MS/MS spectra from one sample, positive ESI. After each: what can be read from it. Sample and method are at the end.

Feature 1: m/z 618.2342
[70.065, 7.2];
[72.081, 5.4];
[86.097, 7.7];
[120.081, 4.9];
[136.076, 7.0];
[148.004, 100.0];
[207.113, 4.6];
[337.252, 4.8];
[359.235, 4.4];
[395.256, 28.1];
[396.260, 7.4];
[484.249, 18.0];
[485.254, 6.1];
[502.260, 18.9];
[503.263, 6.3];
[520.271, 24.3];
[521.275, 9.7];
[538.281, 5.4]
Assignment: Tentatively 3-Sulfocholyltaurine, CC(CCC(=O)NCCS(=O)(=O)O)C1CCC2C3C(O)CC4CC(OS(=O)(=O)O)CCC4(C)C3CC(O)C12C or a related isomer (C26H45NO10S2, [M+Na]+). Class: Steroids and steroid derivatives. A better scan would help confirm this. Confidence 0.50. RT 201 s.
Candidates for C26H45NO10S2 [M+Na]+, with the chance of each: 3-Sulfocholyltaurine, CC(CCC(=O)NCCS(=O)(=O)O)C1CCC2C3C(O)CC4CC(OS(=O)(=O)O)CCC4(C)C3CC(O)C12C, p=0.11; CC(CCC(=O)NCCS(=O)(=O)O)C1CCC2C3C(OS(=O)(=O)O)CC4CC(O)CCC4(C)C3CC(O)C12C, p=0.07; CC(CCC(=O)NCCS(=O)(=O)O)C1CCC2C3C(OS(=O)(=O)O)C(O)C4CC(O)CCC4(C)C3CCC12C, p=0.06; something else, p=0.76
Peaks: m/z 538.281 C26H45NNaO7S+; m/z 520.271 C26H43NNaO6S+; m/z 136.076 C8H10NO+; m/z 120.081 C8H10N+; m/z 86.097 C5H12N+; m/z 72.081 C4H10N+; m/z 70.065 C4H8N+

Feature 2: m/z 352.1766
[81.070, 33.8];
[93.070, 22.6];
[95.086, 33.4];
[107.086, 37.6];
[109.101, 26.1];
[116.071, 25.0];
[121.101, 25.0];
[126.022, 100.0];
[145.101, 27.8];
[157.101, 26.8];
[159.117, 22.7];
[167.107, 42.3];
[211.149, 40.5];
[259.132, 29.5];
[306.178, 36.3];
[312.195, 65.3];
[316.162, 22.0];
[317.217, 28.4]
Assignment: C15H30NO6S+; most likely C15H29NO6S as [M+H]+. No structure assigned. A better scan would help confirm this. Confidence 0.80. RT 199 s.
Candidates for C15H29NO6S [M+H]+, with the chance of each: O=C(O)CCCCCCCCCCCC(=O)NCCS(=O)(=O)O (in silico), p=0.11; something else, p=0.89
Peaks: m/z 167.107 C10H15O2+; m/z 159.117 C12H15+; m/z 157.101 C12H13+; m/z 145.101 C11H13+; m/z 126.022 C2H8NO3S+; m/z 121.101 C9H13+; m/z 116.071 C5H10NO2+; m/z 109.101 C8H13+; m/z 107.086 C8H11+; m/z 95.086 C7H11+; m/z 93.070 C7H9+; m/z 81.070 C6H9+

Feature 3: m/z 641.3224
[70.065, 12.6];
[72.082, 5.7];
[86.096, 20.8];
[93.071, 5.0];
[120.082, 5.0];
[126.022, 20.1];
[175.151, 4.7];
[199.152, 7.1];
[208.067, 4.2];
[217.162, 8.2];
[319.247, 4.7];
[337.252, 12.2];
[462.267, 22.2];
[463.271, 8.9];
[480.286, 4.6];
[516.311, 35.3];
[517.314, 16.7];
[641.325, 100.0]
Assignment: Small ions: 93.071 C7H9+, 86.096 C5H12N+, 72.082 C4H10N+, 70.065 C4H8N+. Often a marker: 86.096 (leucine or isoleucine immonium), 70.065 (proline immonium); isomers are possible. RT 198 s.

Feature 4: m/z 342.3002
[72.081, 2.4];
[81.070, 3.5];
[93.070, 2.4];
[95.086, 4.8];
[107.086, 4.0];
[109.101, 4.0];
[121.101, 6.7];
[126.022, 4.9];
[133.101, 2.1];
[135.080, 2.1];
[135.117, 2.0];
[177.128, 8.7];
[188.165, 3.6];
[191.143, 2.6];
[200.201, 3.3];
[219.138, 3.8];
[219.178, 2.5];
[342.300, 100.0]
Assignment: Best ion formula, uncertain: C20H40NO3+. Confidence 0.73. RT 198 s.
Peaks: m/z 342.300 C20H40NO3+ precursor; m/z 200.201 C12H26NO+; m/z 188.165 C10H22NO2+; m/z 177.128 C12H17O+; m/z 135.117 C10H15+; m/z 135.080 C9H11O+; m/z 133.101 C10H13+; m/z 121.101 C9H13+; m/z 109.101 C8H13+; m/z 107.086 C8H11+; m/z 95.086 C7H11+; m/z 93.070 C7H9+; m/z 81.070 C6H9+; m/z 72.081 C4H10N+

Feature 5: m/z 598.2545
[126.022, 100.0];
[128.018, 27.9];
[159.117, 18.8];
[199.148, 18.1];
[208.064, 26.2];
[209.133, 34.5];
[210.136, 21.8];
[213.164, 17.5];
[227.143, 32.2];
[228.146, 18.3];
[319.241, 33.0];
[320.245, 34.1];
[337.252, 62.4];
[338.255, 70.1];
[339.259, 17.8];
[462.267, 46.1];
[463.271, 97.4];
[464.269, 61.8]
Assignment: Small ions: 159.117 C12H15+. RT 202 s.

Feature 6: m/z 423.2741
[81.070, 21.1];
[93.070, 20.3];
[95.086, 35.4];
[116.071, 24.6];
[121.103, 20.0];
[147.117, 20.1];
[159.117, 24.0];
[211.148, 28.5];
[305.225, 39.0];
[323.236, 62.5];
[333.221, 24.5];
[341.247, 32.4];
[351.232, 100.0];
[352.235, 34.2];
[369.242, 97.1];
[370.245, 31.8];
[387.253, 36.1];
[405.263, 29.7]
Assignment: Mass differences fit H2O to 405.263, 2 H2O to 387.253, 3 H2O to 369.242. Small ions: 159.117 C12H15+, 147.117 C11H15+, 116.071 C5H10NO2+, 95.086 C7H11+, 93.070 C7H9+, 81.070 C6H9+. Tentative formulas, best first: C25H35N4O2+ 0.11. RT 197 s.

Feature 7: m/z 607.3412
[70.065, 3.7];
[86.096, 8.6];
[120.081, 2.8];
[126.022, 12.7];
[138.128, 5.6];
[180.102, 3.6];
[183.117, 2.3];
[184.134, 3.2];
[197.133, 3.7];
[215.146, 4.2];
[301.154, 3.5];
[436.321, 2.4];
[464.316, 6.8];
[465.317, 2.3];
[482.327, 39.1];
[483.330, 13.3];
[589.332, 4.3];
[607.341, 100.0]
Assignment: Mass differences fit H2O to 589.332. Small ions: 138.128 C9H16N+, 120.081 C8H10N+, 86.096 C5H12N+, 70.065 C4H8N+. Often a marker: 86.096 (leucine or isoleucine immonium); isomers are possible. Tentative formulas, best first: C32H51N2O7S+ 0.19. RT 202 s.

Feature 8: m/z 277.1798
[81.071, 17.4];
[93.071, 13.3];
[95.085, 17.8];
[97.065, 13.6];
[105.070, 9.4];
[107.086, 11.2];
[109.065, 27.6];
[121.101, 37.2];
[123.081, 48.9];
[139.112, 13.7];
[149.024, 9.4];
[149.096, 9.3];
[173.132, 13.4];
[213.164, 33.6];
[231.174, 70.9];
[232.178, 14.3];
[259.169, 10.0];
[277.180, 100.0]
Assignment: Tentatively 13-Keto-8(14)-Podocarpen-18-oic acid, CC1(C(=O)O)CCCC2(C)C3CCC(=O)C=C3CCC12 (C17H24O3, [M+H]+). Confidence 0.60. RT 199 s.
Candidates for C17H24O3 [M+H]+, with the chance of each: 13-Keto-8(14)-Podocarpen-18-oic acid, CC1(C(=O)O)CCCC2(C)C3CCC(=O)C=C3CCC12, p=0.60; CC1(C(=O)O)CCC2C(CCC3=CC(=O)CCC32C)C1, p=0.04; CC(C)=C1CC(C)(C(=O)O)C23CCCC12CC(=O)CC3, p=0.03; something else, p=0.33
Peaks: m/z 277.180 C17H25O3+ precursor; m/z 259.169 C17H23O2+; m/z 231.174 C16H23O+; m/z 213.164 C16H21+; m/z 173.132 C13H17+; m/z 149.096 C10H13O+; m/z 149.024 C8H5O3+; m/z 139.112 C9H15O+; m/z 123.081 C8H11O+; m/z 121.101 C9H13+; m/z 109.065 C7H9O+; m/z 107.086 C8H11+; m/z 105.070 C8H9+; m/z 97.065 C6H9O+; m/z 95.085 C7H11+; m/z 93.071 C7H9+; m/z 81.071 C6H9+

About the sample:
Source: Mus musculus
Instrument: Q-Exactive
Preparation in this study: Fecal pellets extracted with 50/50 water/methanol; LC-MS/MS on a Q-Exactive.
Cage: 12
Genotype: LDLR knockout
Extract: 50/50 water/methanol
Material: feces
Latitude and longitude as deposited: 32.84 N, 117.26 W
Treatment: room air control
Setting: On counter
Dose: 4 weeks
Medium: high-fat diet
Time: collection 9
Data set: Mouse Fecal Metabolites
Tags: Mouse, Fecal, Feces
MassIVE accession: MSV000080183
